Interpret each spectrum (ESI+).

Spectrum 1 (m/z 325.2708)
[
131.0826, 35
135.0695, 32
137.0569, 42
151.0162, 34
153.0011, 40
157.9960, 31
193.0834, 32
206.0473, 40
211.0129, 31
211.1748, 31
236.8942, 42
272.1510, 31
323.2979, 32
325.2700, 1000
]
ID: The ion is C18H38NaO3+. Another ion of the same compound would help confirm this. RT = 7.2 min

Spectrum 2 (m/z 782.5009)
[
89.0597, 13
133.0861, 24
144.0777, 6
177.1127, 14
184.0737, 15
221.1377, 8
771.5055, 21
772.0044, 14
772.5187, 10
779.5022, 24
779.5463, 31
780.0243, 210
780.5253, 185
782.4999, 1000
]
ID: Small ions: 133.0861 C6H13O3+, 89.0597 C4H9O2+. RT = 7.3 min

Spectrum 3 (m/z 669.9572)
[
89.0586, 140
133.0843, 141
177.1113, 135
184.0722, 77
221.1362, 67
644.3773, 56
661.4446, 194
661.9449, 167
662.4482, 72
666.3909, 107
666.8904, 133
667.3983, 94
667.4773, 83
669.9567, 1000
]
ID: No confident match or formula. RT = 7.4 min

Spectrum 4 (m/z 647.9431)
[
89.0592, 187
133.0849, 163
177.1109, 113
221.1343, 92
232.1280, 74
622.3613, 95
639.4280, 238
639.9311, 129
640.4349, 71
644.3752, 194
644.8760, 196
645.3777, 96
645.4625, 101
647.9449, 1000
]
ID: Small ions: 89.0592 C4H9O2+. RT = 7.4 min

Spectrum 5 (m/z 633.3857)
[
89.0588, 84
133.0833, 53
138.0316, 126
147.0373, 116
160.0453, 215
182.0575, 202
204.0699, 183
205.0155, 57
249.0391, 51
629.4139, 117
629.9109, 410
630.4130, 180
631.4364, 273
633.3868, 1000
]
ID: Small ions: 89.0588 C4H9O2+. RT = 7.4 min

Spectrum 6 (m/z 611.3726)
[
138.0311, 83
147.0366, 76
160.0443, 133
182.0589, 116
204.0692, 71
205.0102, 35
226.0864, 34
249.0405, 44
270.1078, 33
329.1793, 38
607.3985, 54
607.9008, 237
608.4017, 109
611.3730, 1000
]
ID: Unassigned. RT = 7.5 min

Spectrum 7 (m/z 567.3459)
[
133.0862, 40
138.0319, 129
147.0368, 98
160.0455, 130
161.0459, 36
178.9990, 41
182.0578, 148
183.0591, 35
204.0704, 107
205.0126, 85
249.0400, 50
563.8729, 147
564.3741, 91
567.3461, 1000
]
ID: Small ions: 133.0862 C6H13O3+. RT = 7.5 min

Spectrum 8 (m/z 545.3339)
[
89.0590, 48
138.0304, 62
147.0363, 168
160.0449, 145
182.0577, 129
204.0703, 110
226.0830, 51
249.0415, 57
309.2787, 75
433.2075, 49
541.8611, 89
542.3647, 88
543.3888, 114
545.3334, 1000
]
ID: Small ions: 89.0590 C4H9O2+. RT = 7.5 min
